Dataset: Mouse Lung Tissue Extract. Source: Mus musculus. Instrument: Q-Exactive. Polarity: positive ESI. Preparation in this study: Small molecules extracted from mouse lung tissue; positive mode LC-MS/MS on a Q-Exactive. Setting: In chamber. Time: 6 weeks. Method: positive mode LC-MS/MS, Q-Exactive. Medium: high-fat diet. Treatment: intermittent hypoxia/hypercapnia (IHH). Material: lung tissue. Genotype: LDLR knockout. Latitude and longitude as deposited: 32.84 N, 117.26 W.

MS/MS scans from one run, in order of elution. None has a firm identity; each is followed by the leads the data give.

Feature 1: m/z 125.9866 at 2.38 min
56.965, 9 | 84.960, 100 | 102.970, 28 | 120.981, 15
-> Reads as calcium adduct ion (CaC3H4NO2+).

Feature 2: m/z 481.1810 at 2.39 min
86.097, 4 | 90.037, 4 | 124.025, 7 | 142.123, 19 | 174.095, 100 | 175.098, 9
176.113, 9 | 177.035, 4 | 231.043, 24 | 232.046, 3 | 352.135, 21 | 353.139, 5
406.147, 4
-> Ion C18H33N4O7S2+, likely [M+H]+ of C18H32N4O7S2; structure open. Likely class: Carboxylic acids and derivatives.
Fragment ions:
  m/z 142.123 C8H16NO+
  m/z 174.095 C8H16NOS+
  m/z 352.135 C13H26N3O4S2+
  m/z 406.147 C16H28N3O5S2+ (C2H5NO2 lost)

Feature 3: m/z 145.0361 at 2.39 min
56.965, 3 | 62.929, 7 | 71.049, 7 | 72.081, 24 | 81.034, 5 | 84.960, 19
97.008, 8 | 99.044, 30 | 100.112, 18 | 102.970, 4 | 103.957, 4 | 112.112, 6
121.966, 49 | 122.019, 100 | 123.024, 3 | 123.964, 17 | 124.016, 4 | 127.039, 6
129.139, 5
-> Unknown.

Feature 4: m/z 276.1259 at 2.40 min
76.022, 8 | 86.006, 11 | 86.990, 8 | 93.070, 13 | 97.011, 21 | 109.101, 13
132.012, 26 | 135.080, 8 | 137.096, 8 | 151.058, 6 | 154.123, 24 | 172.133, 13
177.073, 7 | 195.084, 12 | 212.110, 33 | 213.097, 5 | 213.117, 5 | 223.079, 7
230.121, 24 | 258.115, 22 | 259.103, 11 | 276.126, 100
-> [M+H]+ of C12H21NO4S; best candidate, uncertain: 2-(7-carboxyheptyl)-1,3-thiazolidine-4-carboxylic acid, O=C(O)CCCCCCCC1NC(C(=O)O)CS1.
Chance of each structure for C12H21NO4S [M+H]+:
  2-(7-carboxyheptyl)-1,3-thiazolidine-4-carboxylic acid, O=C(O)CCCCCCCC1NC(C(=O)O)CS1, p=0.68
  none of these, p=0.32
Fragment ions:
  m/z 76.022 C2H6NS+
  m/z 86.006 C3H4NS+
  m/z 86.990 C3H3OS+
  m/z 93.070 C7H9+
  m/z 97.011 C5H5S+
  m/z 109.101 C8H13+
  m/z 132.012 C4H6NO2S+
  m/z 135.080 C9H11O+
  m/z 137.096 C9H13O+
  m/z 151.058 C9H11S+
  m/z 154.123 C9H16NO+
  m/z 172.133 C9H18NO2+
  m/z 177.073 C11H13S+ (CH9NO4 lost)
  m/z 195.084 C11H15OS+ (CH7NO3 lost)
  m/z 212.110 C11H18NOS+ (CH2O2 + H2O lost)
  m/z 223.079 C12H15O2S+ (2 H2O + NH3 lost)
  m/z 230.121 C11H20NO2S+ (CH2O2 lost)
  m/z 258.115 C12H20NO3S+ (H2O lost)
  m/z 276.126 C12H22NO4S+ precursor

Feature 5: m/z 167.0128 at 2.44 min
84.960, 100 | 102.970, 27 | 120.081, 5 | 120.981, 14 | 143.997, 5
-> Reads as inorganic or metal-containing ion.

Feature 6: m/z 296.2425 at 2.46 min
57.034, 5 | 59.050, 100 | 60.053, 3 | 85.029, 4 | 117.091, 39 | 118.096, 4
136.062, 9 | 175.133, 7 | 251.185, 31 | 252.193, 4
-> Ion C14H34NO5+, likely [M+NH4]+ of C14H30O5; structure open.
Chance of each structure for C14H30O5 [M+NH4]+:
  CCOCC(C)OCC(C)OCC(C)OCC(C)O, p=0.27
  2-[2-[2-(2-ethoxypropoxy)propoxy]propoxy]propan-1-ol, CCOC(C)COC(C)COC(C)COC(C)CO, p=0.08
  CCOCCCOCCCOCCCOCCCO (in silico), p=0.03
  none of these, p=0.62
Fragment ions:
  m/z 57.034 C3H5O+
  m/z 59.050 C3H7O+
  m/z 117.091 C6H13O2+
  m/z 251.185 C12H27O5+ (C2H7N lost)

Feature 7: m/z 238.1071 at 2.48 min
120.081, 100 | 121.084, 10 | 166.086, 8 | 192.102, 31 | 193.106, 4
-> [M+H]+ of C12H15NO4; best candidate, uncertain: N-lactoyl-phenylalanine, CC(O)C(=O)NC(Cc1ccccc1)C(=O)O. Likely class: Carboxylic acids and derivatives.
Chance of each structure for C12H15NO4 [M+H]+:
  N-lactoyl-phenylalanine, CC(O)C(=O)NC(Cc1ccccc1)C(=O)O, p=0.60
  3-hydroxypropionyl phenylalanine, O=C(CCO)NC(Cc1ccccc1)C(=O)O, p=0.07
  none of these, p=0.33
Fragment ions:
  m/z 120.081 C8H10N+
  m/z 166.086 C9H12NO2+ (C3H4O2 lost)
  m/z 192.102 C11H14NO2+ (CH2O2 lost)

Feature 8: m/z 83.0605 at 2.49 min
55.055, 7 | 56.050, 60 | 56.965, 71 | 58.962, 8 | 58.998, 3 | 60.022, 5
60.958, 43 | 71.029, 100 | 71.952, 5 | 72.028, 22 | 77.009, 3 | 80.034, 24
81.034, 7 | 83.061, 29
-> Best ion formula, uncertain: C4H7N2+. This spectrum alone may not be enough to confirm it. Some main peaks are unassigned, so the spectrum may be mixed.

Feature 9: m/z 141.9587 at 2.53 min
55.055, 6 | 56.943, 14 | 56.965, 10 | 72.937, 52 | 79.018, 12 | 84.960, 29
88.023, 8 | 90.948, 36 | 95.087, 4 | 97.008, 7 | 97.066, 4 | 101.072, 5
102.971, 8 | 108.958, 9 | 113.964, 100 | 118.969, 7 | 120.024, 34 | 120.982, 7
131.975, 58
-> Reads as inorganic or metal-containing ion.

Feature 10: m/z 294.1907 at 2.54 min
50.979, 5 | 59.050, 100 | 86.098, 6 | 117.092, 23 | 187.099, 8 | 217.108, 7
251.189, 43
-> By mass alone: 117.092 C6H13O2+, 86.098 C5H12N+, 59.050 C3H7O+.

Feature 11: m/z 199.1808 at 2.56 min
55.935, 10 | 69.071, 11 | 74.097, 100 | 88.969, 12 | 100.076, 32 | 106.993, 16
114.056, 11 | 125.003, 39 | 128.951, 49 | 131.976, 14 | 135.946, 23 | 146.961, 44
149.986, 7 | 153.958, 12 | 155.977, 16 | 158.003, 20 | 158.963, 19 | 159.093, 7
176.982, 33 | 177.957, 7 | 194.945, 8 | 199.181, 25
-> Ion C11H23N2O+, likely [M+H]+ of C11H22N2O; structure open. Some main peaks are unassigned, so the spectrum may be mixed.

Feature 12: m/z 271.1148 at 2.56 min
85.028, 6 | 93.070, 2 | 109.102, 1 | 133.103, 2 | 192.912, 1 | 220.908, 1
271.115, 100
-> Ion C11H20NaO6+, likely [M+Na]+ of C11H20O6; structure open. Another ion of the same compound would help confirm this.
Fragment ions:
  m/z 85.028 C4H5O2+
  m/z 93.070 C7H9+
  m/z 109.102 C8H13+
  m/z 271.115 C11H20NaO6+ precursor

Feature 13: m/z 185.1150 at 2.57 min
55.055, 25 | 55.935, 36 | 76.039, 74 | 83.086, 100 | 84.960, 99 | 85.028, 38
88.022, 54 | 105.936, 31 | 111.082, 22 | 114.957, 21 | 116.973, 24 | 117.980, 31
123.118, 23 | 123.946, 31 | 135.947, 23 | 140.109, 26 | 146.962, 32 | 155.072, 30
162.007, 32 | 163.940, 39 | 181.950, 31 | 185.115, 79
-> By mass alone: 111.082 C7H11O+.

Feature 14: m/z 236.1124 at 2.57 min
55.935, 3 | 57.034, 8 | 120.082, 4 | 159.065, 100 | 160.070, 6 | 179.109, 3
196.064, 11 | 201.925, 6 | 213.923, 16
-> Likely triacetin, CC(=O)OCC(COC(C)=O)OC(C)=O (C9H14O6, [M+NH4]+).
Chance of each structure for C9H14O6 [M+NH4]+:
  triacetin, CC(=O)OCC(COC(C)=O)OC(C)=O, p=0.74
  1,1-diacetyloxypropan-2-yl acetate, CC(=O)OC(C)C(OC(C)=O)OC(C)=O, p=0.09
  2,2-diacetyloxypropyl acetate, CC(=O)OCC(C)(OC(C)=O)OC(C)=O, p=0.04
  none of these, p=0.13
Fragment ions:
  m/z 57.034 C3H5O+
  m/z 159.065 C7H11O4+ (C2H7NO2 lost)

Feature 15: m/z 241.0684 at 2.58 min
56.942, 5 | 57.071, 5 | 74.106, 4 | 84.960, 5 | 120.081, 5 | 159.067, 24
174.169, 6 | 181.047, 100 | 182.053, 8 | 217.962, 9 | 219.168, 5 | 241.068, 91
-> Likely triacetin, CC(=O)OCC(COC(C)=O)OC(C)=O (C9H14O6, [M+Na]+). Likely class: Glycerolipids. This scan alone may not settle the call.
Chance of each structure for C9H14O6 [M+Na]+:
  triacetin, CC(=O)OCC(COC(C)=O)OC(C)=O, p=0.84
  none of these, p=0.16
Fragment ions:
  m/z 57.071 C4H9+
  m/z 181.047 C7H10NaO4+ (C2H4O2 lost)
  m/z 241.068 C9H14NaO6+ precursor

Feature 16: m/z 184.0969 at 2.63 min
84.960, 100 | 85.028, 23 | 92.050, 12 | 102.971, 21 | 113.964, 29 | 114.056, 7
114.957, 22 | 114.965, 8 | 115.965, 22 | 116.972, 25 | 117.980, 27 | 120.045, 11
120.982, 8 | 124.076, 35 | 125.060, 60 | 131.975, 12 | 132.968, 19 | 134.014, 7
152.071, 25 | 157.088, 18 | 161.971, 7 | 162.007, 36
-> Ion C9H14NO3+, likely [M+H]+ of C9H13NO3; structure open. Some main peaks are unassigned, so the spectrum may be mixed.

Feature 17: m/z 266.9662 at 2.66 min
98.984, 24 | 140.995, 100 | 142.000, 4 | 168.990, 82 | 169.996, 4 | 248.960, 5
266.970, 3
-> Likely 2,3-Bisphosphoglyceric acid, O=C(O)C(COP(=O)(O)O)OP(=O)(O)O (C3H8O10P2, [M+H]+). Likely class: Organic phosphonic acids and derivatives.
Chance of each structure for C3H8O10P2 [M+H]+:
  2,3-Bisphosphoglyceric acid, O=C(O)C(COP(=O)(O)O)OP(=O)(O)O, p=0.77
  1,3-Bisphosphoglyceric acid, O=C(OP(=O)(O)O)C(O)COP(=O)(O)O, p=0.09
  (1,2-dihydroxy-3-oxo-3-phosphonooxypropyl)phosphonic acid, O=C(OP(=O)(O)O)C(O)C(O)P(=O)(O)O, p=0.03
  none of these, p=0.11
Fragment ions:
  m/z 98.984 H4O4P+
  m/z 140.995 C2H6O5P+
  m/z 168.990 C3H6O6P+ (H3PO4 lost)

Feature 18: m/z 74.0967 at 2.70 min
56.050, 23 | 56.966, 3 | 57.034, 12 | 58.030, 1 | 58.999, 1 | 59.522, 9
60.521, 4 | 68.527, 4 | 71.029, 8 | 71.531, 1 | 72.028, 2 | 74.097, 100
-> Best ion formula, uncertain: C4H12N+.

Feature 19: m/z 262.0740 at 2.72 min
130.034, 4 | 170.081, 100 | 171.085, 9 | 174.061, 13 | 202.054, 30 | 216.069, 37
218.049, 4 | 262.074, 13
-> Best ion formula, uncertain: C10H16NO5S+. Likely class: Carboxylic acids and derivatives.
Fragment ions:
  m/z 170.081 C8H12NO3+ (C2H4O2S lost)
  m/z 202.054 C8H12NO3S+ (C2H4O2 lost)
  m/z 216.069 C9H14NO3S+ (CH2O2 lost)
  m/z 262.074 C10H16NO5S+ precursor

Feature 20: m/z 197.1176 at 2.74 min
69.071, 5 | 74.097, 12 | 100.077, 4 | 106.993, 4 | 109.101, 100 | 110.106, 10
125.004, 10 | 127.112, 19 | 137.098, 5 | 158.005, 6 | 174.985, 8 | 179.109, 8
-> Best ion formula, uncertain: C11H17O3+. This scan alone may not settle the call.
Fragment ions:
  m/z 69.071 C5H9+
  m/z 109.101 C8H13+ (C3H4O3 lost)
  m/z 127.112 C8H15O+ (C3H2O2 lost)

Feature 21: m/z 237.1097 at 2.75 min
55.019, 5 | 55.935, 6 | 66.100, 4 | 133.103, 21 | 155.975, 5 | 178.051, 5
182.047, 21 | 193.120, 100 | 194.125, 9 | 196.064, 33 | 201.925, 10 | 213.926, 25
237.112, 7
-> The ion is C11H18NaO4+. This scan alone may not settle the call.
Fragment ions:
  m/z 55.019 C3H3O+
  m/z 193.120 C10H18NaO2+ (CO2 lost)
  m/z 237.112 C11H18NaO4+ precursor

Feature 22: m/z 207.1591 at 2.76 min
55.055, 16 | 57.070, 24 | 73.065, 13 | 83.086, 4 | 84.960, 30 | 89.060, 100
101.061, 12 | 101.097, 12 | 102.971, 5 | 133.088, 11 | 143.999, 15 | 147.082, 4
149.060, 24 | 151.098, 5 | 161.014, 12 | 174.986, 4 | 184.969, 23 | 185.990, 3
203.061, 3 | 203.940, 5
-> Likely Triethylene glycol monobutyl ether, CCCCOCCOCCOCCO (C10H22O4, [M+H]+). Likely class: Organooxygen compounds.
Chance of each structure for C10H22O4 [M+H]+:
  Triethylene glycol monobutyl ether, CCCCOCCOCCOCCO, p=0.85
  none of these, p=0.15
Fragment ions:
  m/z 55.055 C4H7+
  m/z 57.070 C4H9+ (piece *CCCC)
  m/z 73.065 C4H9O+ (piece *OCCCC)
  m/z 83.086 C6H11+
  m/z 89.060 C4H9O2+ (piece *CCOCCO)
  m/z 101.061 C5H9O2+
  m/z 101.097 C6H13O+ (piece *CCOCCCC)
